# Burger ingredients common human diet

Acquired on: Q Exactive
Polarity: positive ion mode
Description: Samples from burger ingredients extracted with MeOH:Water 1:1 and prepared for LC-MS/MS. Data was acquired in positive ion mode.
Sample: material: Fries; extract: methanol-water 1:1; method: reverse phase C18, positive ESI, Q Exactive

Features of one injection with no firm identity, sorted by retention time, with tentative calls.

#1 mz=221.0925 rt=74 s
90.0551:4 C3H8NO2+, 130.0653:16 C9H8N+, 132.0445:6 C8H6NO+, 157.0763:7 C10H9N2+, 158.0603:29 C10H8NO+, 175.0868:100 C10H11N2O+, 204.0657:4 C11H10NO3+, 221.0924:30 precursor
Annotation: [M+H]+ of C11H12N2O3; best candidate, uncertain: Oxindolylalanine, NC(CC1C(=O)Nc2ccccc21)C(=O)O. Class: Indoles and derivatives. Confidence 0.64.
Ranked candidates for C11H12N2O3 [M+H]+: Oxindolylalanine, NC(CC1C(=O)Nc2ccccc21)C(=O)O: 0.64; O=C(O)C1CC2c3ccccc3NOC2N1: 0.04; 2-(3-amino-2-oxo-3,4-dihydro-1H-quinolin-4-yl)acetic acid, NC1C(=O)Nc2ccccc2C1CC(=O)O: 0.04; O=C(O)C1CC2(O)c3ccccc3NC2N1: 0.03; not listed: 0.25

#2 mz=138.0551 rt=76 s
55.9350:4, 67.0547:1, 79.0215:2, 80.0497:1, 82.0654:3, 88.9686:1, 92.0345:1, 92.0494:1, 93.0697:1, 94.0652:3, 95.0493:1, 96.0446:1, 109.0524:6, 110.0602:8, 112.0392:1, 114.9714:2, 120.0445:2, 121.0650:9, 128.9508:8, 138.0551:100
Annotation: The ion is C7H8NO2+.

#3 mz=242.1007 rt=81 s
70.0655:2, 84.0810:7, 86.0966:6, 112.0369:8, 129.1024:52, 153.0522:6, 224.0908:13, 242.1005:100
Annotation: The ion is C9H17NNaO5+.

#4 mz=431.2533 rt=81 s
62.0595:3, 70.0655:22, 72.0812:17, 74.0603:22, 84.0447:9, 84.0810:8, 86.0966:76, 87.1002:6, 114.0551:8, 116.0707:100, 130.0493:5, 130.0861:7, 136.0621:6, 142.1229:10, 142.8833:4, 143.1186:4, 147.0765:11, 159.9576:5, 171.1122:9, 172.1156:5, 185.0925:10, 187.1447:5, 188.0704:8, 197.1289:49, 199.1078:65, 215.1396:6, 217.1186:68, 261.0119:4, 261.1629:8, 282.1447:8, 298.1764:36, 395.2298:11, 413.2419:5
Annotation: By mass alone: 147.0765 C5H11N2O3+, 142.1229 C8H16NO+, 136.0621 C5H6N5+, 116.0707 C5H10NO2+, 114.0551 C5H8NO2+, 86.0966 C5H12N+, 84.0810 C5H10N+, 84.0447 C4H6NO+, 74.0603 C3H8NO+, 72.0812 C4H10N+, 70.0655 C4H8N+. Commonly read as 86.0966 (leucine or isoleucine immonium), 70.0655 (proline immonium), though other structures fit. No formula scored well. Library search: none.

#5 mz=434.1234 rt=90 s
74.0065:5 C2H4NS+, 76.0219:11 C2H6NS+, 84.0447:17 C4H6NO+, 114.0373:17 C5H8NS+, 116.0165:6 C4H6NOS+, 126.0551:8 C6H8NO2+, 127.0391:23 C6H7O3+, 130.0502:15 C5H8NO3+, 131.0169:4, 142.0323:6 C6H8NOS+, 143.0170:4, 144.0117:6 C5H6NO2S+, 156.0477:11 C7H10NOS+, 157.0326:4 C7H9O2S+, 159.0114:11 C6H7O3S+, 162.0224:19 C5H8NO3S+, 166.0324:3, 168.0484:4, 177.0335:4, 179.0488:19, 184.0430:77 C8H10NO2S+, 185.0263:28, 202.0534:20 C8H12NO3S+, 203.0490:14, 212.0382:8 C9H10NO3S+, 217.0651:8, 223.0728:7, 231.0436:32 C8H11N2O4S+, 233.0594:7, 241.0653:5 C10H13N2O3S+, 259.0752:6 C10H15N2O4S+, 269.0597:13 C11H13N2O4S+, 287.0699:100 C11H15N2O5S+, 305.0807:29 C11H17N2O6S+, 359.0915:12 C14H19N2O7S+, 434.1227:5 precursor
Annotation: Ion C16H24N3O9S+, likely [M+H]+ of C16H23N3O9S; structure open. Class: Carboxylic acids and derivatives. Confidence 0.76.

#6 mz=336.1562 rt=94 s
70.0656:15 C4H8N+, 72.0812:5 C4H10N+, 86.0965:5 C5H12N+, 116.0708:100 C5H10NO2+, 120.0810:6 C8H10N+, 136.0759:31 C8H10NO+, 193.0974:39 C10H13N2O2+, 247.0872:4 C16H11N2O+
Annotation: Likely Gly-Tyr-Pro, NCC(=O)NC(Cc1ccc(O)cc1)C(=O)N1CCCC1C(=O)O or a close isomer (C16H21N3O5, [M+H]+). Class: Carboxylic acids and derivatives. Confidence 0.72.
Ranked candidates for C16H21N3O5 [M+H]+: Gly-Tyr-Pro, NCC(=O)NC(Cc1ccc(O)cc1)C(=O)N1CCCC1C(=O)O: 0.72; not listed: 0.28

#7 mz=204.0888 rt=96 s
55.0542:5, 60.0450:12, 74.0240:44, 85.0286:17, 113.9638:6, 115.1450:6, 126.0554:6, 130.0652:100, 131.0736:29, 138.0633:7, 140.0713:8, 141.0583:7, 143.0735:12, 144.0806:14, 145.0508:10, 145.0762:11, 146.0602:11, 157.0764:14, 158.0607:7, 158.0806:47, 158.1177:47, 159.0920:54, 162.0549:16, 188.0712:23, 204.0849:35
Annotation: By mass alone: 159.0920 C10H11N2+, 157.0764 C10H9N2+, 145.0762 C9H9N2+, 144.0806 C10H10N+, 140.0713 C7H10NO2+, 130.0652 C9H8N+, 126.0554 C6H8NO2+, 85.0286 C4H5O2+, 74.0240 C2H4NO2+, 60.0450 C2H6NO+, 55.0542 C4H7+. Commonly read as 159.0920 (tryptophan immonium), 130.0652 (indole methylene), though other structures fit. No formula scored well. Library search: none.

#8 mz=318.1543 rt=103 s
61.0289:6 C2H5O2+, 69.0340:10 C4H5O+, 70.0656:6, 72.0811:6, 84.0809:8, 85.0286:100 C4H5O2+, 86.0967:16, 87.0444:6 C4H7O2+, 91.0391:9 C3H7O3+, 97.0286:24 C5H5O2+, 99.0443:4 C5H7O2+, 109.0285:7 C6H5O2+, 121.0284:17 C7H5O2+, 121.0649:97 C8H9O+, 127.0391:37 C6H7O3+, 129.1024:6, 132.1020:5, 139.0391:60 C7H7O3+, 145.0498:51 C6H9O4+, 156.1019:7 C8H14NO2+, 159.0785:5, 159.1131:6, 163.0607:5 C6H11O5+, 173.1287:19, 175.0752:4, 179.0715:4, 180.0863:4 C6H14NO5+, 187.0753:26 C12H11O2+, 201.1239:3, 205.0862:13 C12H13O3+, 229.0864:7 C14H13O3+, 235.0963:4 C13H15O4+, 247.0965:8 C14H15O4+, 265.1078:6 C14H17O5+
Annotation: Likely OCCc1ccc(OC2OC(CO)C(O)C(O)C2O)cc1 or a close isomer (C14H20O7, [M+NH4]+). Confidence 0.77.
Ranked candidates for C14H20O7 [M+NH4]+: Salidroside, OCC1OC(OCCc2ccc(O)cc2)C(O)C(O)C1O: 0.18; OCCc1ccc(OC2OC(CO)C(O)C(O)C2O)cc1: 0.13; not listed: 0.69

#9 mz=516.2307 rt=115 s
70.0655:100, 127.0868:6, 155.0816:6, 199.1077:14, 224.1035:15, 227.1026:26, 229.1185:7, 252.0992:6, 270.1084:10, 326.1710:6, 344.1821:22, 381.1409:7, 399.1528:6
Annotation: By mass alone: 155.0816 C7H11N2O2+, 127.0868 C6H11N2O+, 70.0655 C4H8N+. Commonly read as 70.0655 (proline immonium), though other structures fit. Candidate ion formulas, none certain: C21H34N5O10+ (100% of fragment height). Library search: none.

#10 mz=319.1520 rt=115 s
231.0768:9 C12H11N2O3+, 233.1403:5 C12H17N4O+, 259.1190:20 C13H15N4O2+, 267.8831:4, 277.1299:100 C13H17N4O3+, 284.1142:5 C14H14N5O2+, 302.1251:51 C14H16N5O3+, 319.1519:93 precursor
Annotation: Tentative composition C14H19N6O3+. Confidence 0.77.

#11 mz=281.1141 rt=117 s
70.0291:30 C3H4NO+, 74.0241:8 C2H4NO2+, 84.0811:3, 88.0397:3, 120.0809:100 C8H10N+, 131.0493:4 C9H7O+, 136.0616:4, 166.0865:41 C9H12NO2+, 189.1027:5 C11H13N2O+, 216.9933:4, 218.0819:5 C12H12NO3+, 235.1079:42 C12H15N2O3+, 263.1037:5 C13H15N2O4+, 281.1135:29 precursor
Annotation: [M+H]+ of C13H16N2O5; best candidate, uncertain: beta-aspartyl-phenylalanine, NC(CC(=O)NC(Cc1ccccc1)C(=O)O)C(=O)O. Confidence 0.61.
Ranked candidates for C13H16N2O5 [M+H]+: beta-aspartyl-phenylalanine, NC(CC(=O)NC(Cc1ccccc1)C(=O)O)C(=O)O: 0.61; Asp-Phe, NC(CC(=O)O)C(=O)NC(Cc1ccccc1)C(=O)O: 0.05; not listed: 0.34

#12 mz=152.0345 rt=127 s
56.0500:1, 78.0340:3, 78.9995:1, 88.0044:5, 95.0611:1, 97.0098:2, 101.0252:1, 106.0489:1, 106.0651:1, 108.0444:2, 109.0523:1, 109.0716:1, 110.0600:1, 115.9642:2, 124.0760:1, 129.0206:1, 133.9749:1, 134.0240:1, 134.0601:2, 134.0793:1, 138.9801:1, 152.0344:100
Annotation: Neutral losses: H2O to 134.0240, CO2 to 108.0444, C2H2O3 to 78.0340. By mass alone: 108.0444 C6H6NO+, 78.0340 C5H4N+. No formula scored well. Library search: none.

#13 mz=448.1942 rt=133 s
102.0550:4, 120.0804:3, 132.0441:5 C8H6NO+, 216.1122:3, 230.0908:5, 242.0909:4, 259.1191:100, 284.1139:12, 301.1413:11 C14H17N6O2+, 302.0951:4, 302.1255:34 C14H16N5O3+, 319.1514:9 C14H19N6O3+, 406.1754:15, 433.2301:3, 437.1672:3, 448.1941:64 precursor
Annotation: [M+H]+ of C19H25N7O6; best candidate, uncertain: NC1=NC2NCC(CNc3ccc(C(=O)NC(CCC(=O)O)C(=O)O)cc3)NC2C(=O)N1. Class: Carboxylic acids and derivatives. Confidence 0.59.
Ranked candidates for C19H25N7O6 [M+H]+: NC1=NC2NCC(CNc3ccc(C(=O)NC(CCC(=O)O)C(=O)O)cc3)NC2C(=O)N1: 0.59; not listed: 0.41

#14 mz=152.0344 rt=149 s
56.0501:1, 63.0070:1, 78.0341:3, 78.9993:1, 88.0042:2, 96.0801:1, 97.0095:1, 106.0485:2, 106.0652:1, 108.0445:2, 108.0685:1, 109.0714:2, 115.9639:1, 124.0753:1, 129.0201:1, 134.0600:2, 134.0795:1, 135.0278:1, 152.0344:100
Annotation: Neutral losses: CO2 to 108.0445, C2H2O3 to 78.0341. By mass alone: 108.0445 C6H6NO+, 78.0341 C5H4N+. No formula scored well. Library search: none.

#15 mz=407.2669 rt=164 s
84.0810:18 C5H10N+, 86.0968:11 C5H12N+, 129.1024:100 C6H13N2O+, 242.1866:15 C12H24N3O2+, 294.1805:8 C15H24N3O3+, 407.2657:10 precursor
Annotation: Tentatively Ile-Lys-Phe, CCC(C)C(N)C(=O)NC(CCCCN)C(=O)NC(Cc1ccccc1)C(=O)O or a related isomer (C21H34N4O4, [M+H]+). Class: Polypeptides. Confidence 0.60.
Ranked candidates for C21H34N4O4 [M+H]+: Ile-Lys-Phe, CCC(C)C(N)C(=O)NC(CCCCN)C(=O)NC(Cc1ccccc1)C(=O)O: 0.60; not listed: 0.40

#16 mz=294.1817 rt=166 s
84.0810:100 C5H10N+, 101.1074:5 C5H13N2+, 129.1023:32 C6H13N2O+, 130.0864:3, 147.1130:9 C6H15N2O2+, 277.1549:10 C15H21N2O3+, 294.1816:25 precursor
Annotation: Tentatively Lysylphenylalanine, NCCCCC(N)C(=O)NC(Cc1ccccc1)C(=O)O or a related isomer (C15H23N3O3, [M+H]+). Confidence 0.59.
Ranked candidates for C15H23N3O3 [M+H]+: Lysylphenylalanine, NCCCCC(N)C(=O)NC(Cc1ccccc1)C(=O)O: 0.59; phenylalanyllysine, NCCCCC(NC(=O)C(N)Cc1ccccc1)C(=O)O: 0.06; not listed: 0.35
